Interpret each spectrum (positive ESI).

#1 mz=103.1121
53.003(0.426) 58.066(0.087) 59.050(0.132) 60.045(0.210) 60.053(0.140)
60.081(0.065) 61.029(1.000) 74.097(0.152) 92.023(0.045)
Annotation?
Low-mass fragments fit 74.097 C4H12N+, 60.081 C3H10N+. Retention 1099 s.

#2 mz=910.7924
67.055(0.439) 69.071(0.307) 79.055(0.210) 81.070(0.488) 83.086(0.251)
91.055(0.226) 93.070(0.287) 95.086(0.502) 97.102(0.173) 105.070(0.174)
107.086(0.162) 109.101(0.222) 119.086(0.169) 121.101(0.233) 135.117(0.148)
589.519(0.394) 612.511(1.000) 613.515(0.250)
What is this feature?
Low-mass fragments fit 135.117 C10H15+, 121.101 C9H13+, 119.086 C9H11+, 109.101 C8H13+, 107.086 C8H11+, 105.070 C8H9+, 97.102 C7H13+, 95.086 C7H11+, 93.070 C7H9+, 91.055 C7H7+, 83.086 C6H11+, 81.070 C6H9+, 79.055 C6H7+, 69.071 C5H9+, 67.055 C5H7+. Often a marker: 91.055 (benzyl or tropylium); isomers are possible. Retention 1098 s.

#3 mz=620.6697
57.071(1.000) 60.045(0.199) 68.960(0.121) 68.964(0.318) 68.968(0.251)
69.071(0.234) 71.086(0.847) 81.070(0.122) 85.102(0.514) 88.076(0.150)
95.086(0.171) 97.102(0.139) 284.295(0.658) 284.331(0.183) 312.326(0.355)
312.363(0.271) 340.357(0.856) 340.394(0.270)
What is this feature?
[M+H]+ of C42H85NO; a weak lead is N-docosylicosanamide, CCCCCCCCCCCCCCCCCCCCCCNC(=O)CCCCCCCCCCCCCCCCCCC or something close to it. Retention 1094 s.
Fragment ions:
- 340.394: C23H50N+
- 312.363: C21H46N+
- 312.326: C20H42NO+
- 284.295: C18H38NO+
- 97.102: C7H13+
- 95.086: C7H11+
- 88.076: C4H10NO+
- 85.102: C6H13+
- 81.070: C6H9+
- 71.086: C5H11+
- 69.071: C5H9+
- 60.045: C2H6NO+
- 57.071: C4H9+
Ranked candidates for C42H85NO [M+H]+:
- N-tetracosyloctadecanamide, CCCCCCCCCCCCCCCCCCCCCCCCNC(=O)CCCCCCCCCCCCCCCCC 21%
- N-icosyldocosanamide, CCCCCCCCCCCCCCCCCCCCCC(=O)NCCCCCCCCCCCCCCCCCCCC 11%
- N-docosylicosanamide, CCCCCCCCCCCCCCCCCCCCCCNC(=O)CCCCCCCCCCCCCCCCCCC 8%
- none of these 60%

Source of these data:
Species: Homo sapiens
Acquired on: Q-Exactive MS
Study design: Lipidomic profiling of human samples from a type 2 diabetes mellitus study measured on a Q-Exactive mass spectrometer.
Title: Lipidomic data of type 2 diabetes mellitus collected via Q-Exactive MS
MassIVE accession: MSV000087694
